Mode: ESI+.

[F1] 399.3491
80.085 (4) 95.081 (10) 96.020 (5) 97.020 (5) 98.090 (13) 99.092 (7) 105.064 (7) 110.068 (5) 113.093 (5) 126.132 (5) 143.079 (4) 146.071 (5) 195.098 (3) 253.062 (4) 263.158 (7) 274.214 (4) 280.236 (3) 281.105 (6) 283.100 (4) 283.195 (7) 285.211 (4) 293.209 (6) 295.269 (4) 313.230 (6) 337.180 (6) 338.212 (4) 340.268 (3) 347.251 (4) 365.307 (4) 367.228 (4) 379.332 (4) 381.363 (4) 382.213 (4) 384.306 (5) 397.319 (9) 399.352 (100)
Small ions: 105.064 C3H9N2O2+, 99.092 C5H11N2+. RT = 19.4 min

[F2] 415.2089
91.047 (9) 93.066 (4) 104.055 (3) 105.066 (14) 107.087 (22)[C8H11+] 117.064 (7) 119.084 (100) 120.084 (12) 135.085 (8) 271.210 (4) 287.189 (4) 338.258 (3) 374.134 (3) 379.187 (5) 396.298 (5) 413.306 (12)
Ion formula C22H32NaO6+; adduct and structure open. A better scan would help confirm this. RT = 19.4 min

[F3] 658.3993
95.081 (3) 109.100 (4) 130.042 (3) 299.257 (71)[C18H35O3+] 300.259 (17) 317.268 (100)[C18H37O4+] 318.271 (19)
Tentative composition C30H60NO14+. RT = 19.5 min

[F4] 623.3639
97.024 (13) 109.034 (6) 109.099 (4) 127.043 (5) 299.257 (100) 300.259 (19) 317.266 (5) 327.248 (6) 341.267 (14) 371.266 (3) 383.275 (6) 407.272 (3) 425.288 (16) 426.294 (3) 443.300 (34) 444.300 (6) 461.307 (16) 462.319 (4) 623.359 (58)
Losses from the precursor: C6H10O5 to 461.307, C6H12O6 to 443.300, C12H20O10 to 299.257. RT = 19.5 min

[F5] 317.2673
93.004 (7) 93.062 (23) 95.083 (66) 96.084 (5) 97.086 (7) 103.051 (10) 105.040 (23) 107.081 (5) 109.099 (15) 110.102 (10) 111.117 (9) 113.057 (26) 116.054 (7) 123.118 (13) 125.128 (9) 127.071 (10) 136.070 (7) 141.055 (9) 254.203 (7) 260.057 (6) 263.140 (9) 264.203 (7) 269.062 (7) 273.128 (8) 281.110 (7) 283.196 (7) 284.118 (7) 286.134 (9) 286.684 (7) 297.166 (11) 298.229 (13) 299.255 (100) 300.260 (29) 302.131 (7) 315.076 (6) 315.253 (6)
Tentative composition C18H37O4+. RT = 19.5 min

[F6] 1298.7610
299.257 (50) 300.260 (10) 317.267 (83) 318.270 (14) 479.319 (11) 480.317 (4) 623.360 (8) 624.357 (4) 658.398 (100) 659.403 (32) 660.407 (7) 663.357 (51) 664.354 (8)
Ion formula C60H116NO28+; adduct and structure open. This ion alone may not settle the call. Some main peaks are unassigned, so the spectrum may be mixed. RT = 19.5 min

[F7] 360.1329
140.047 (4) 167.060 (8)[C11H7N2+] 185.068 (3) 314.129 (100)[C20H16N3O+ (CH2O2 lost)] 315.132 (22) 358.324 (4) 360.133 (74)[precursor]
[M+H]+ of C21H17N3O3; best candidate, uncertain: O=C(NC(Cc1ccccc1)C(=O)O)c1nccc2c1[nH]c1ccccc12. RT = 19.5 min.
Possible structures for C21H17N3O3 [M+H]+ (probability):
- O=C(NC(Cc1ccccc1)C(=O)O)c1nccc2c1[nH]c1ccccc12: 65%
- O=C(NC(Cc1ccccc1)C(=O)O)c1cc2c(cn1)[nH]c1ccccc12: 4%
- none of these: 31%

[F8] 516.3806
98.093 (15) 99.099 (2) 105.068 (1) 380.329 (40)[C27H42N+] 381.333 (14) 514.310 (2) 514.392 (1) 516.380 (100)[precursor]
Tentative composition C35H50NO2+. RT = 19.6 min.
Possible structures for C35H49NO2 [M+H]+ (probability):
- CC1CCC2C(C)C3C(CC4C5CC=C6CC(OC(=O)Cc7ccccc7)CCC6(C)C5CCC43C)N2C1 (in silico): 8%
- CC1CCC2C(C)C3CCC4C(CC5C4CC=C4CC(OC(=O)Cc6ccccc6)CCC45C)C3CN2C1 (in silico): 6%
- none of these: 86%

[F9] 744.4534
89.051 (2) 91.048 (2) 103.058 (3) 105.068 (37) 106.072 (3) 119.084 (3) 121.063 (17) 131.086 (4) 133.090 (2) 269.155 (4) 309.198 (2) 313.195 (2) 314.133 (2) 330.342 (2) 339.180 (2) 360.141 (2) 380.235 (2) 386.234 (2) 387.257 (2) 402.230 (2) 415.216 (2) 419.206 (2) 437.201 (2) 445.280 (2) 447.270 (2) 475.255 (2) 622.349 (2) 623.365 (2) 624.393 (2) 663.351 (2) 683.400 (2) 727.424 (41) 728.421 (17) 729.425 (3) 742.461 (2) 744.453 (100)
Tentative formulas, best first: C48H59FN3O3+, score 0.12. Losses from the precursor: NH3 to 727.424. RT = 19.6 min

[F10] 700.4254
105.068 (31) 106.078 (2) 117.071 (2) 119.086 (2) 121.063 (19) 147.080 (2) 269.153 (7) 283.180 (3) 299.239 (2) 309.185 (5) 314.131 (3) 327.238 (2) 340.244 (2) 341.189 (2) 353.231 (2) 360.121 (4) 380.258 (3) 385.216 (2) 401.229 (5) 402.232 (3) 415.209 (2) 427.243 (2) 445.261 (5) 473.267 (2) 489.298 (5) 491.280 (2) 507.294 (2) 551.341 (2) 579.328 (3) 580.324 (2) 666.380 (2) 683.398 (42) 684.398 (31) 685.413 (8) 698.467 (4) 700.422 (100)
Tentative formulas, best first: C36H62NO12+, score 0.47; C43H58NO7+, score 0.15. Losses from the precursor: NH3 to 683.398. RT = 19.6 min

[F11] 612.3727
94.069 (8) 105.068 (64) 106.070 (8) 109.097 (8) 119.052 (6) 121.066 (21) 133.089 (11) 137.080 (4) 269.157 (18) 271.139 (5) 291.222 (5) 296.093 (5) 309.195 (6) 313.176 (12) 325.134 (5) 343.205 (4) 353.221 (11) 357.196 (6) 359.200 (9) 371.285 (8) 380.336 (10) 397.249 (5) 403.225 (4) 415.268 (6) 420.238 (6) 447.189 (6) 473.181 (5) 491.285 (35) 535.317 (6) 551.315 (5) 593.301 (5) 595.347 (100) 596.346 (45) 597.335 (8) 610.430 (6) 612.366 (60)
Losses from the precursor: NH3 to 595.347. RT = 19.7 min

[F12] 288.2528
88.071 (4) 106.084 (100)[C4H12NO2+] 107.092 (5) 270.237 (8) 271.251 (4) 288.253 (17)[precursor]
Tentatively Lauryl diethanolamide, CCCCCCCCCCCC(=O)N(CCO)CCO or a related isomer (C16H33NO3, [M+H]+). Class: Fatty Acyls. RT = 19.7 min.
Possible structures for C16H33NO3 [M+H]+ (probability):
- Lauryl diethanolamide, CCCCCCCCCCCC(=O)N(CCO)CCO: 57%
- N-(1,3-dihydroxybutan-2-yl)dodecanamide, CCCCCCCCCCCC(=O)NC(CO)C(C)O: 3%
- N-[2-(2-hydroxyethoxy)ethyl]dodecanamide, CCCCCCCCCCCC(=O)NCCOCCO: 3%
- none of these: 37%

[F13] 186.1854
97.095 (11) 102.090 (100)[C5H12NO+ (C6H12 lost)] 103.852 (23) 117.106 (34) 128.119 (44)
C11H24NO+; most likely C11H23NO as [M+H]+. No structure assigned. RT = 19.8 min

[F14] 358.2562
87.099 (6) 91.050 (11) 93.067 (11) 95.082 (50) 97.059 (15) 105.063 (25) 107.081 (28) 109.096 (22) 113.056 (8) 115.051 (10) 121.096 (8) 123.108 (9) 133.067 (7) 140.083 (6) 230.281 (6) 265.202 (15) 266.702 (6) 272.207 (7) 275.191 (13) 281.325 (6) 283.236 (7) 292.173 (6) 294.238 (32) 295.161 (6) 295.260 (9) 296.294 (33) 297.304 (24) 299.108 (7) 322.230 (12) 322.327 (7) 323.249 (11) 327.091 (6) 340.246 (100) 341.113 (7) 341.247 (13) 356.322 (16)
Losses from the precursor: H2O to 340.246, 2 H2O to 322.230, CH2O2 + H2O to 294.238. RT = 19.8 min

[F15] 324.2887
91.053 (4)[C7H7+] 96.089 (3) 97.099 (4) 107.095 (4) 109.091 (3) 111.042 (3) 123.055 (6) 131.106 (4)[C7H15O2+] 133.079 (6) 134.098 (5) 144.061 (4) 254.125 (5) 262.129 (4) 264.148 (5) 264.266 (100)[C18H34N+ (C2H4O2 lost)] 265.257 (31) 266.242 (4) 271.002 (4) 271.151 (4) 276.205 (3) 277.206 (4) 280.153 (9) 282.281 (6) 287.152 (4) 305.190 (4) 306.276 (5)[C20H36NO+ (H2O lost)] 307.235 (33) 308.242 (13) 322.228 (4) 324.286 (16)[precursor]
Tentative composition C20H38NO2+. RT = 19.8 min

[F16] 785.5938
93.059 (4) 119.079 (5) 132.103 (4) 264.259 (8) 265.252 (8)[C18H33O+] 276.216 (5) 279.235 (4) 280.239 (5) 289.080 (5) 296.305 (4) 297.249 (4) 306.272 (4) 315.318 (4) 323.137 (5) 324.103 (5) 324.289 (15) 326.267 (7) 328.136 (4) 340.259 (11) 341.266 (5)[C20H37O4+] 342.296 (43) 344.314 (7) 357.277 (100)[C24H37O2+] 358.283 (22) 366.264 (7) 368.663 (4) 375.273 (8)[C20H39O6+] 376.289 (7) 391.239 (4) 427.285 (6)[C27H39O4+] 445.288 (42)[C27H41O5+] 446.309 (11) 448.284 (4) 467.275 (12) 467.758 (4) 468.271 (5)
Ion formula C48H81O8+; adduct and structure open. A better scan would help confirm this. RT = 19.9 min.
Possible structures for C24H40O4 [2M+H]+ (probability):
- ChenoDeoxyCholic acid, CC(CCC(=O)O)C1CCC2C3C(O)CC4CC(O)CCC4(C)C3CCC12C: 30%
- Hyodeoxycholic acid, CC(CCC(=O)O)C1CCC2C3CC(O)C4CC(O)CCC4(C)C3CCC12C: 5%
- none of these: 65%

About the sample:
Source: Bacteria (unidentified marine isolate)
Mass spectrometer: micrOTOF-Q II
Medium: A1 liquid medium
Insecticidal activity class: C
Method: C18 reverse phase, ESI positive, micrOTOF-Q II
Extract: ethyl acetate
Material: bacterial culture extract
Study: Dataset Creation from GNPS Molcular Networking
